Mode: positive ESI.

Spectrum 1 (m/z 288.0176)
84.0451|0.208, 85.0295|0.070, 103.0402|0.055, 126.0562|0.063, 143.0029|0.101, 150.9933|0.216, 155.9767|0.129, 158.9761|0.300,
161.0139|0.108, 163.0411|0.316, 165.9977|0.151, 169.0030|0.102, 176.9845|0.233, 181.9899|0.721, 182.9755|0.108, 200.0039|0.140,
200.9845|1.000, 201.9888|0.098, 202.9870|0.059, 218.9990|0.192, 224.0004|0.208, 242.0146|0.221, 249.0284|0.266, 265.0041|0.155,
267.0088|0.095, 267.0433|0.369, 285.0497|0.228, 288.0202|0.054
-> Neutral losses: C5H7NO3 to 158.9761, C5H8O4 to 155.9767. Small ions: 84.0451 C4H6NO+. Often a marker: 84.0451 (glutamate or glutamine fragment); isomers are possible. No formula scored well. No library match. Eluted at 1.1 min.

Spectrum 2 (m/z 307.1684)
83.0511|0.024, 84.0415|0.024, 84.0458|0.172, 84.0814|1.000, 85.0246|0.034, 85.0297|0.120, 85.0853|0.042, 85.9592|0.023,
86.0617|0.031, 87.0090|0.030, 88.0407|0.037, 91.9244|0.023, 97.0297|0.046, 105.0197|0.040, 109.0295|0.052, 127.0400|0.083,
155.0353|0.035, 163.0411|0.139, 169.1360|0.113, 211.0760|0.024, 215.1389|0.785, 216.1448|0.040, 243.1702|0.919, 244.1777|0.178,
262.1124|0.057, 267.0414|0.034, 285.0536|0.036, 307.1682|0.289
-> Small ions: 109.0295 C6H5O2+, 84.0814 C5H10N+. Often a marker: 84.0814 (lysine or pipecolate immonium); isomers are possible. Formula candidates: C13H27N2O4S+, score 0.16. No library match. Eluted at 1.1 min.

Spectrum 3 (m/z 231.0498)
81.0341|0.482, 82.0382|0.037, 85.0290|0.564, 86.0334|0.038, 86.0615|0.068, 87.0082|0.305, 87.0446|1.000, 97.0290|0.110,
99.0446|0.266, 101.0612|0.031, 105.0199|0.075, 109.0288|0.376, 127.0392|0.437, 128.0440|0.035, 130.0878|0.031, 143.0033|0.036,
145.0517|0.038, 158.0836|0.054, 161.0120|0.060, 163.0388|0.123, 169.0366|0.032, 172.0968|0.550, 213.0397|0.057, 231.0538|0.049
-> Best ion formula, uncertain: C9H11O7+. Eluted at 1.2 min.
Candidates for C9H14O9 [M+H-2H2O]+, with the chance of each: O=C(O)CC(=O)OCC1OC(O)C(O)C(O)C1O: 43%; not listed: 57%
Assigned peaks: 81.0341 C5H5O+; 85.0290 C4H5O2+; 87.0082 C3H3O3+; 87.0446 C4H7O2+; 97.0290 C5H5O2+; 99.0446 C5H7O2+; 109.0288 C6H5O2+; 127.0392 C6H7O3+; 213.0397 C9H9O6+ loss of H2O

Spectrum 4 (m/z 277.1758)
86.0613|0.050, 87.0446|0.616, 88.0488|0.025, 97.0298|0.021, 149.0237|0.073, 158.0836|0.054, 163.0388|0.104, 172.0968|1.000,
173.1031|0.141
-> Best ion formula, uncertain: C12H25N2O5+. Eluted at 1.2 min.
Assigned peaks: 87.0446 C4H7O2+; 149.0237 C8H5O3+; 172.0968 C8H14NO3+

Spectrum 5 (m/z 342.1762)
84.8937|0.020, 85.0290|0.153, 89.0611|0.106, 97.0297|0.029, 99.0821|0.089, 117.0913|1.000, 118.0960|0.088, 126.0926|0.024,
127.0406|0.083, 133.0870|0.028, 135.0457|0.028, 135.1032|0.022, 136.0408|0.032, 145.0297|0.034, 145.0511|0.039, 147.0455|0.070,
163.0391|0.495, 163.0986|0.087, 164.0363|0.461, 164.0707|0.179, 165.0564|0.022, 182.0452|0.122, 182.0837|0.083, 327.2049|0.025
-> C13H28NO9+; most likely C13H24O9 as [M+NH4]+. No structure assigned. Class: Fatty Acyls. This scan alone may not settle the call. Eluted at 1.2 min.
Assigned peaks: 85.0290 C4H5O2+; 117.0913 C6H13O2+; 163.0391 C9H7O3+; 164.0707 C9H10NO2+; 182.0452 C8H8NO4+

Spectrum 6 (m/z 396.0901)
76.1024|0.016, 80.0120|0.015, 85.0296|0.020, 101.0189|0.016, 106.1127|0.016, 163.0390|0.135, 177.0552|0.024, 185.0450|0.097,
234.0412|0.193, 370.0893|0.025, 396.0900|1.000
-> [M+Na]+ of C15H19NO10; a weak lead is DIMBOA + O-Hex, COc1ccc2c(c1)OC(OC1OC(CO)C(O)C(O)C1O)C(=O)N2O or something close to it. This scan alone may not settle the call. Eluted at 1.2 min.
Candidates for C15H19NO10 [M+Na]+, with the chance of each: DIMBOA + O-Hex, COc1ccc2c(c1)OC(OC1OC(CO)C(O)C(O)C1O)C(=O)N2O: 63%; COc1ccc2c(c1)OC(O)C(=O)N2OC1OC(CO)C(O)C(O)C1O: 3%; not listed: 34%
Assigned peaks: 163.0390 C9H7O3+; 177.0552 C10H9O3+; 185.0450 C8H9O5+; 234.0412 C11H8NO5+; 370.0893 C14H19NaO10+•; 396.0900 C15H19NNaO10+ precursor

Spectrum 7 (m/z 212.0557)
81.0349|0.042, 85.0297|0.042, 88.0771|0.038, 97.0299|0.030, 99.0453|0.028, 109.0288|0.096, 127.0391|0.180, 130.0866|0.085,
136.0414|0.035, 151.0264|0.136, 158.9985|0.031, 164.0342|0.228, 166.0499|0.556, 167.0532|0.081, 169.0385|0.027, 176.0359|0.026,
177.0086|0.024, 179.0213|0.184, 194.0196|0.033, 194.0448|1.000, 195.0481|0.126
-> [M+H]+ of C9H9NO5, probably DIMBOA, COc1ccc2c(c1)OC(O)C(=O)N2O. Class: Benzoxazines. Eluted at 1.2 min.
Candidates for C9H9NO5 [M+H]+, with the chance of each: DIMBOA, COc1ccc2c(c1)OC(O)C(=O)N2O: 78%; not listed: 22%
Assigned peaks: 109.0288 C6H5O2+; 127.0391 C6H7O3+ loss of C3H3NO2; 151.0264 C7H5NO3+•; 164.0342 C8H6NO3+ loss of CH4O2; 166.0499 C8H8NO3+ loss of CH2O2; 179.0213 C8H5NO4+•; 194.0448 C9H8NO4+ loss of H2O

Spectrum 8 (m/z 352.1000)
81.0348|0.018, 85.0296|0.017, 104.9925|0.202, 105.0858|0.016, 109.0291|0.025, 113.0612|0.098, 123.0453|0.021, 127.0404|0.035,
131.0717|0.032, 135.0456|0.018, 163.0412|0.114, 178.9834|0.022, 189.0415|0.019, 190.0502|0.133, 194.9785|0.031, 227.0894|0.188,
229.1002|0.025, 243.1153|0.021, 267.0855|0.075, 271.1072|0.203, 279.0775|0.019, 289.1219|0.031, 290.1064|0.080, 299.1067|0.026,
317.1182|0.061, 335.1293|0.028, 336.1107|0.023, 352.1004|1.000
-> The ion is C14H19NNaO8+. This scan alone may not settle the call. Eluted at 1.2 min.

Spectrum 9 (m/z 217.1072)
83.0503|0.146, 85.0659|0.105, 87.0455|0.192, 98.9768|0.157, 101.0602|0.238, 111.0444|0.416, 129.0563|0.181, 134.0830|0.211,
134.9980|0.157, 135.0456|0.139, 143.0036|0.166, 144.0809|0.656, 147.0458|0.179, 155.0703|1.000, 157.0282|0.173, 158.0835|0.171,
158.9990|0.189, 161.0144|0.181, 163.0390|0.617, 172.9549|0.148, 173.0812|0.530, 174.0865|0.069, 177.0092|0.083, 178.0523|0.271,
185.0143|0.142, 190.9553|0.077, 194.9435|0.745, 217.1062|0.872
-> Best ion formula, uncertain: C10H17O5+. Some main peaks are unassigned, so the spectrum may be mixed. Eluted at 1.3 min.

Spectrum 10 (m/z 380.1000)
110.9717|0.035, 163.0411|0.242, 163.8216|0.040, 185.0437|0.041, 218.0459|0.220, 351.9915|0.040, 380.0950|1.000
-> Formula candidates: C17H19ClN3O5+, score 0.10. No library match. Eluted at 1.3 min.

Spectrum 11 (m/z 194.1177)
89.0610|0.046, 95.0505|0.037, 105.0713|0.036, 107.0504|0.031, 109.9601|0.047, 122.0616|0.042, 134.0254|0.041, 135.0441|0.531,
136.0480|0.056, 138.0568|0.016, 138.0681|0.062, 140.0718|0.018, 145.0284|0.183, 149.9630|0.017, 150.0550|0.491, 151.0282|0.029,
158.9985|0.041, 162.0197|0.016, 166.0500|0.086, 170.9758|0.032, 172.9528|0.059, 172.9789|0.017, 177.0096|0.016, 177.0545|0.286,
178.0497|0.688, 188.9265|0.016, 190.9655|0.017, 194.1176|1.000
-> Best ion formula, uncertain: C11H16NO2+. Eluted at 1.3 min.

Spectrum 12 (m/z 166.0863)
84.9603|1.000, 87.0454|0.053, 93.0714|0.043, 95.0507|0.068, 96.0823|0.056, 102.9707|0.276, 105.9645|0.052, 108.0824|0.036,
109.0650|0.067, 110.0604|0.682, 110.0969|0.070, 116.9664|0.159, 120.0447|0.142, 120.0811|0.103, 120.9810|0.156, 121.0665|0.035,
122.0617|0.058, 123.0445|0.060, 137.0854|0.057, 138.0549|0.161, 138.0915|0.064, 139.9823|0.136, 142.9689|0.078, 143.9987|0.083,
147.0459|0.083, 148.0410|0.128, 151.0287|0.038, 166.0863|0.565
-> The ion is C9H12NO2+. Eluted at 1.3 min.

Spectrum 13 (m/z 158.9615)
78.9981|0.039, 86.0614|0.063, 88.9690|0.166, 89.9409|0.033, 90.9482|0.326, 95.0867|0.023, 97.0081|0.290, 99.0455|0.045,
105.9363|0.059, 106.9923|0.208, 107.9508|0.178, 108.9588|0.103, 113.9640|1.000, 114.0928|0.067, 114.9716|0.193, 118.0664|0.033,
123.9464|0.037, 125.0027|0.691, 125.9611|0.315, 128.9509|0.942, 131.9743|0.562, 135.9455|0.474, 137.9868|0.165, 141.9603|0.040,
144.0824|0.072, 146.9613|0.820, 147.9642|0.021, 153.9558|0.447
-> Likely inorganic or metal-containing ion. Eluted at 1.4 min.

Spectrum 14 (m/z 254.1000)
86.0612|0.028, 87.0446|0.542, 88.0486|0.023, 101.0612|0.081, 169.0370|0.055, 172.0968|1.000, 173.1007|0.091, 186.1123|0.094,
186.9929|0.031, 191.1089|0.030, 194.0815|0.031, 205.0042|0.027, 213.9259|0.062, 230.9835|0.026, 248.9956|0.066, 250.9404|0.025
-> [M+Na]+ of C10H17NO5; best candidate, uncertain: 2-[acetyl(2-acetyloxyethyl)amino]ethyl acetate, CC(=O)OCCN(CCOC(C)=O)C(C)=O. Class: Carboxylic acids and derivatives. Eluted at 1.4 min.
Candidates for C10H17NO5 [M+Na]+, with the chance of each: 2-[acetyl(2-acetyloxyethyl)amino]ethyl acetate, CC(=O)OCCN(CCOC(C)=O)C(C)=O: 63%; not listed: 37%
Assigned peaks: 87.0446 C4H7O2+; 172.0968 C8H14NO3+ loss of C2H3NaO2; 186.1123 C9H16NO3+ loss of CHNaO2

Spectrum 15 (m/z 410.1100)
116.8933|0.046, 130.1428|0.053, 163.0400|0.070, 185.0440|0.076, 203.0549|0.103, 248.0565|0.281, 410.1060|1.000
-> Neutral losses: C6H10O5 to 248.0565. Formula candidates: C18H20NO10+, score 0.23. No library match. Eluted at 1.4 min.

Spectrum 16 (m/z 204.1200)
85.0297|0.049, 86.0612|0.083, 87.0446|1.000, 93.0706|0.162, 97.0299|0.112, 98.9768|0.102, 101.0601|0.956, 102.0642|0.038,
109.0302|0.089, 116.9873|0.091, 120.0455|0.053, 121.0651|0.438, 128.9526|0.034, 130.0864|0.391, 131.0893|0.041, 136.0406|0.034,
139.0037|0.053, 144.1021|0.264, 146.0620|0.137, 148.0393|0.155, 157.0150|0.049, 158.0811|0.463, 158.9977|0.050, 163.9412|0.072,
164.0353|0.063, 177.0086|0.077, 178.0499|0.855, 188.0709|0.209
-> No formula scored well. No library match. Eluted at 1.4 min.

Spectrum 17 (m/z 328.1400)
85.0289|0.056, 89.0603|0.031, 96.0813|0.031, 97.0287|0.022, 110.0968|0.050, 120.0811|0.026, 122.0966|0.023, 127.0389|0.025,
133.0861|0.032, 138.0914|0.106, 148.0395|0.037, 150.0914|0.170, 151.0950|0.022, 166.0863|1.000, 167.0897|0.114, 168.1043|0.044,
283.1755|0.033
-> Best ion formula, uncertain: C15H22NO7+. Eluted at 1.4 min.
Assigned peaks: 85.0289 C4H5O2+; 110.0968 C7H12N+; 138.0914 C8H12NO+; 150.0914 C9H12NO+; 166.0863 C9H12NO2+

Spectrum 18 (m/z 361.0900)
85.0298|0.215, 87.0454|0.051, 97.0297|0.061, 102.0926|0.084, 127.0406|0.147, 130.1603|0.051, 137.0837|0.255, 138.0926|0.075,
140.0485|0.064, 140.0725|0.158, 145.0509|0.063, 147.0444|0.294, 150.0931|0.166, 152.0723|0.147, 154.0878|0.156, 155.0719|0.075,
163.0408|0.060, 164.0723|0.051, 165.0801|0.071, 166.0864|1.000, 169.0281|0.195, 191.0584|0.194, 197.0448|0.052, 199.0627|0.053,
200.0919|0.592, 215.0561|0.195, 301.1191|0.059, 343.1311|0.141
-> C16H18NaO8+; most likely C16H18O8 as [M+Na]+. No structure assigned. Some main peaks are unassigned, so the spectrum may be mixed. Eluted at 1.4 min.

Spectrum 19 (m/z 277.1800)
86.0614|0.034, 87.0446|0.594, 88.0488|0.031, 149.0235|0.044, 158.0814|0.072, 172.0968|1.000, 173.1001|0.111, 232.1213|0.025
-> Best ion formula, uncertain: C17H25O3+. This scan alone may not settle the call. Some main peaks are unassigned, so the spectrum may be mixed. Eluted at 1.5 min.

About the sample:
Organism or sample type: Zea mays
Acquired on: Q-Exactive
Study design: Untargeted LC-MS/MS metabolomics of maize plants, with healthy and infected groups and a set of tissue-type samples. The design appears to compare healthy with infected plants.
Method: Q-Exactive LC-MS/MS
Health: infected
Data set: 3D-Maize I
MassIVE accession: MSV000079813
